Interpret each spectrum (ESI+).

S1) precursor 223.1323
85.100 6 C6H13+
97.970 5
120.962 5
121.027 58 C7H5O2+
122.033 5
139.039 100 C7H7O3+ (C6H12 lost)
140.041 19
182.963 6
223.132 10 precursor
Interpretation: Ion C13H19O3+, likely [M+H]+ of C13H18O3; structure open. This scan alone may not settle the call. It comes off at 420 s.
Ranked candidates for C13H18O3 [M+H]+: 0.37 Hexyl salicylate, CCCCCCOC(=O)c1ccccc1O; 0.15 Hexylparaben, CCCCCCOC(=O)c1ccc(O)cc1; 0.03 ethyl 4-butoxybenzoate, CCCCOc1ccc(C(=O)OCC)cc1; 0.45 something else

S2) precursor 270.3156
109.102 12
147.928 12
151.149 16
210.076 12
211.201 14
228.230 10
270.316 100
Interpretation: Best ion formula, uncertain: C18H40N+. It comes off at 425 s.

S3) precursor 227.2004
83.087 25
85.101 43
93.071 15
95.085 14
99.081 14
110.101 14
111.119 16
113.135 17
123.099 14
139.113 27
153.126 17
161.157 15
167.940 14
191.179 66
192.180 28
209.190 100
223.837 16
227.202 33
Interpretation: Composition C14H27O2+; not identified further. It comes off at 405 s.

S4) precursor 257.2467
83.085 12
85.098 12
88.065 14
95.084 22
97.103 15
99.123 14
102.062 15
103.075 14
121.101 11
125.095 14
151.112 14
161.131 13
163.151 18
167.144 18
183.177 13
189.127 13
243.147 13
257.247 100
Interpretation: Best ion formula, uncertain: C16H33O2+. It comes off at 398 s.

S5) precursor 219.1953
75.044 9 C3H7O2+
83.087 8 C6H11+
89.060 14
95.082 8
97.100 7 C7H13+
101.060 9 C5H9O2+
111.082 6 C7H11O+
117.090 8 C6H13O2+
123.116 8 C9H15+ (C3H12O3 lost)
125.096 8
151.146 7
183.183 8
201.106 8
201.145 7
201.186 100 C12H25O2+ (H2O lost)
202.186 20
215.084 7
219.196 46 precursor
Interpretation: Best ion formula, uncertain: C12H27O3+. This scan alone may not settle the call. It comes off at 392 s.
Ranked candidates for C12H26O3 [M+H]+: 0.15 8,8-Dimethoxy-2,6-dimethyl-2-octanol, COC(CC(C)CCCC(C)(C)O)OC; 0.85 something else

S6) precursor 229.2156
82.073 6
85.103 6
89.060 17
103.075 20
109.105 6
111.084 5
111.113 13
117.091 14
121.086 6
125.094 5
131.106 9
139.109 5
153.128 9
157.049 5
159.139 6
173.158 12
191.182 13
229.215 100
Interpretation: Composition C14H29O2+; not identified further. It comes off at 433 s.

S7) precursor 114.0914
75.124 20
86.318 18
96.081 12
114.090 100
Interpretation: Best ion formula, uncertain: C6H12NO+. This scan alone may not settle the call. It comes off at 408 s.

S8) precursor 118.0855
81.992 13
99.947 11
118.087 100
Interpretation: Best ion formula, uncertain: C5H12NO2+. This scan alone may not settle the call. It comes off at 419 s.

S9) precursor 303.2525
81.068 8
96.086 9
103.070 9
109.099 11
116.120 7
123.118 12 C9H15+
193.203 11
206.170 13
211.206 93 C14H27O+ (C3H8O3 lost)
212.211 7
233.222 8
247.072 8
285.243 100 C17H33O3+ (H2O lost)
286.241 31
286.985 8
287.252 8
301.258 10
303.253 14 precursor
Interpretation: Likely the lipid MG 14:0 (C17H34O4, [M+H]+). This scan alone may not settle the call. It comes off at 406 s.

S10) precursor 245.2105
79.056 6
81.080 5
83.088 5
85.061 5
85.098 5
95.084 38 C7H11+
96.089 5
97.098 10
107.081 5
109.063 6
109.099 22
113.132 5 C8H17+
165.161 7
183.173 100 C12H23O+ (C2H6O2 lost)
183.208 13
184.176 13
227.198 12
245.214 5
Interpretation: Ion C14H29O3+, likely [M+H]+ of C14H28O3; structure open. It comes off at 393 s.

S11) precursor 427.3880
95.082 8
104.073 5
123.116 4 C9H15+
125.130 5
193.017 7
239.237 21 C16H31O+
240.245 8
260.842 5
267.261 5
283.265 26 C18H35O2+
284.263 7
302.825 4
324.325 100 C21H42NO+
325.330 29
338.342 7 C22H44NO+ (C3H7NO2 lost)
409.263 22
425.191 4
427.385 15 precursor
Interpretation: [M+H]+ of C25H50N2O3; a weak lead is carboxymethyl-dimethyl-[3-(octadecanoylamino)propyl]azanium, CCCCCCCCCCCCCCCCCC(=O)NCCC[N+](C)(C)CC(=O)[O-] or something close to it. Class: Carboxylic acids and derivatives. It comes off at 419 s.
Ranked candidates for C25H50N2O3 [M+H]+: 0.51 carboxymethyl-dimethyl-[3-(octadecanoylamino)propyl]azanium, CCCCCCCCCCCCCCCCCC(=O)NCCC[N+](C)(C)CC(=O)[O-]; 0.08 CC(C)CCCCCCCCCCCCCCC(=O)NCCC[N+](C)(C)CC(=O)[O-]; 0.41 something else

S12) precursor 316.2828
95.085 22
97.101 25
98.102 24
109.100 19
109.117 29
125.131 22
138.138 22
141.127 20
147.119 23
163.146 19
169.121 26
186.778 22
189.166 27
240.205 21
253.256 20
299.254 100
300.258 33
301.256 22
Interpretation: Best ion formula, uncertain: C18H38NO3+. This scan alone may not settle the call. Much of the strong signal is not assigned to this ion. It comes off at 414 s.

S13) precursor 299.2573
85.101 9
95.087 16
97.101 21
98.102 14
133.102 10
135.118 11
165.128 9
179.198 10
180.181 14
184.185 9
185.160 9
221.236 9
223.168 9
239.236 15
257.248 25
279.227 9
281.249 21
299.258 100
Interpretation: Best ion formula, uncertain: C18H35O3+. It comes off at 406 s.

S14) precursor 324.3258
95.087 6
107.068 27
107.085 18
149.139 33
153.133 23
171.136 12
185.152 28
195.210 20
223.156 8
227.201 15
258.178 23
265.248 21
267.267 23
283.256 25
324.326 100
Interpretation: Best ion formula, uncertain: C21H42NO+. This scan alone may not settle the call. Much of the strong signal is not assigned to this ion. It comes off at 404 s.

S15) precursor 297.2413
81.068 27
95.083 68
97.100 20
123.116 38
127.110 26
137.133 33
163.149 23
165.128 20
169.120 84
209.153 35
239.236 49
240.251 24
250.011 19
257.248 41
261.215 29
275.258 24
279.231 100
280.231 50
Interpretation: Best ion formula, uncertain: C18H33O3+. Much of the strong signal is not assigned to this ion. It comes off at 395 s.

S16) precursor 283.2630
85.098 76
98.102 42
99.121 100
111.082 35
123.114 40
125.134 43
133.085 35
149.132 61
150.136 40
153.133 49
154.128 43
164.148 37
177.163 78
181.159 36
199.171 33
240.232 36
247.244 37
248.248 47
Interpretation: Best ion formula, uncertain: C18H35O2+. Much of the strong signal is not assigned to this ion. It comes off at 404 s.

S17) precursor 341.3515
105.031 6
153.056 6
163.071 15
169.945 7
197.195 5
214.933 7
219.203 6
228.140 6
237.100 6
239.235 6 C16H31O+
240.230 13 C15H30NO+
252.261 6
264.134 5
285.129 5
296.293 89 C19H38NO+ (C2H7N lost)
297.296 28
298.300 8
341.351 100 precursor
Interpretation: [M+H]+ of C21H44N2O; a weak lead is N-[3-(dimethylamino)propyl]hexadecanamide, CCCCCCCCCCCCCCCC(=O)NCCCN(C)C or something close to it. This scan alone may not settle the call. It comes off at 389 s.
Ranked candidates for C21H44N2O [M+H]+: 0.64 N-[3-(dimethylamino)propyl]hexadecanamide, CCCCCCCCCCCCCCCC(=O)NCCCN(C)C; 0.36 something else

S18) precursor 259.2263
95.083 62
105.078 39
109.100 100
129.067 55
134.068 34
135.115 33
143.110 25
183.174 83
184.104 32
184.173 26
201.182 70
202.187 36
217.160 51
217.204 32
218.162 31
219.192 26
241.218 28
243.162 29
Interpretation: Best ion formula, uncertain: C15H31O3+. Much of the strong signal is not assigned to this ion. It comes off at 412 s.

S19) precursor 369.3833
268.264 3 C17H34NO+
324.325 69 C21H42NO+ (C2H7N lost)
325.328 21
326.332 4
369.384 100 precursor
Interpretation: Best ion formula, uncertain: C23H49N2O+. This scan alone may not settle the call. It comes off at 423 s.
Ranked candidates for C23H48N2O [M+H]+: 0.22 Stearamidopropyl dimethylamine, CCCCCCCCCCCCCCCCCC(=O)NCCCN(C)C; 0.11 N-[3-(dimethylamino)propyl]-16-methylheptadecanamide, CC(C)CCCCCCCCCCCCCCC(=O)NCCCN(C)C; 0.67 something else

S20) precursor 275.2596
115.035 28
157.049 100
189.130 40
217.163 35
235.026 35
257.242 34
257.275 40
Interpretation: Composition C16H35O3+; not identified further. This scan alone may not settle the call. Much of the strong signal is not assigned to this ion. It comes off at 418 s.

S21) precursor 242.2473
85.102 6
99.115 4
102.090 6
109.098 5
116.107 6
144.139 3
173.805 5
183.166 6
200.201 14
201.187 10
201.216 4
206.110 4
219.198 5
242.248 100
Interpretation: Best ion formula, uncertain: C15H32NO+. It comes off at 411 s.

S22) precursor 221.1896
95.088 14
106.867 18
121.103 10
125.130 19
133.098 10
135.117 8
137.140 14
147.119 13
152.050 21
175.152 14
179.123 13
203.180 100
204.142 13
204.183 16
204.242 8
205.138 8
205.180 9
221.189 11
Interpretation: Composition C15H25O+; not identified further. Much of the strong signal is not assigned to this ion. It comes off at 408 s.

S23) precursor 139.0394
96.075 29
121.028 100 C7H5O2+ (H2O lost)
121.050 28
122.045 20
131.947 7
139.039 85 precursor
Interpretation: Ion C7H7O3+, likely [M+H]+ of C7H6O3; structure open. It comes off at 421 s.
Ranked candidates for C7H6O3 [M+H]+: 0.26 Salicylic acid, O=C(O)c1ccccc1O; 0.74 something else

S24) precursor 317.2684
95.086 16 C7H11+
97.099 7
111.080 5 C7H11O+
123.118 7 C9H15+
163.149 5 C12H19+
165.194 11
183.172 6
184.174 6
185.100 5
225.225 5
237.970 8
241.216 100 C15H29O2+ (C3H8O2 lost)
241.262 5
242.217 24
243.225 17
244.224 7
259.239 6
301.208 6
Interpretation: Best ion formula, uncertain: C18H37O4+. It comes off at 429 s.
Ranked candidates for C18H36O4 [M+H]+: 0.10 2-(2-hydroxypropoxy)propyl dodecanoate, CCCCCCCCCCCC(=O)OCC(C)OCC(C)O; 0.04 2-(3-hydroxypropoxy)propyl dodecanoate, CCCCCCCCCCCC(=O)OCC(C)OCCCO; 0.86 something else

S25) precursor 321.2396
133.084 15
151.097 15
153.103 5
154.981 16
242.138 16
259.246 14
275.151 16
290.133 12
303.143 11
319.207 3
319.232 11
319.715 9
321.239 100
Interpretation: Best ion formula, uncertain: C18H34NaO3+. Another ion of the same compound would help confirm this. It comes off at 416 s.

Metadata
Study organism: Homo sapiens
MS platform: maXis
Preparation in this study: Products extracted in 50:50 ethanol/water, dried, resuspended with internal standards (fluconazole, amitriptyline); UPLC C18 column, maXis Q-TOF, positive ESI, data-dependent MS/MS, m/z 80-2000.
Study design: Personal beauty products brought in by volunteers were analysed by LC-MS/MS to catalogue ingredients that later appear on skin. The products were sampled before the study (T0) and when volunteers returned to their normal routine (weeks 7-9). Each run is one product from one volunteer.
Method: UPLC-Q-TOF maXis positive mode
Material: personal beauty product
Title: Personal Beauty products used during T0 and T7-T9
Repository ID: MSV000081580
